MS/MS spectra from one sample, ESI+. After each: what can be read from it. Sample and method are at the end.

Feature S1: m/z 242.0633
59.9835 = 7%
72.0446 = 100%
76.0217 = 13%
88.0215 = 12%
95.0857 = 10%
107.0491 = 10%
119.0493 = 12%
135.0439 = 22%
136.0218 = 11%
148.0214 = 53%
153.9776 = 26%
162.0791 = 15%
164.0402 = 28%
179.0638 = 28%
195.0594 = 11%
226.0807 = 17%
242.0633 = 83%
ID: Candidate ion formulas, none certain: C14H12NOS+ (score 0.70, explains 52%). Top candidate: [M+H]+ of C14H11NOS. Assuming C14H12NOS+: assigned ions: 148.0214 C8H6NS+, 136.0218 C7H6NS+, 119.0493 C8H7O+, 107.0491 C7H7O+, 88.0215 C3H6NS+, 76.0217 C2H6NS+, 72.0446 C3H6NO+. Elutes at 298 s.

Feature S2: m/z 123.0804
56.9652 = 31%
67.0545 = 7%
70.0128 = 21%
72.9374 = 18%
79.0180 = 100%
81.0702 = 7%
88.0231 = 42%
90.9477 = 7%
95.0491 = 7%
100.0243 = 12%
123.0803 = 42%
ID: C8H11O+; most likely C8H10O as [M+H]+. No structure assigned. Elutes at 305 s.

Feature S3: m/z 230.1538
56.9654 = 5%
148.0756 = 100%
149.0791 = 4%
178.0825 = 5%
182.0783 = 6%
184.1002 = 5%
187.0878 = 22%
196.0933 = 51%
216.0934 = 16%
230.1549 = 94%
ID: Ion formula probably C15H20NO+. Estimated probability 0.67. Elutes at 312 s.
Assigned peaks: m/z 148.0756 C9H10NO+ loss of C6H10 | m/z 230.1549 C15H20NO+ precursor

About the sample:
Species: Marinobacter
Instrument: Q Exactive
Preparation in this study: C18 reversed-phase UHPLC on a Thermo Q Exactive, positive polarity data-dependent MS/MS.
Data set: Bacterial inhibitory zone exp 20190118
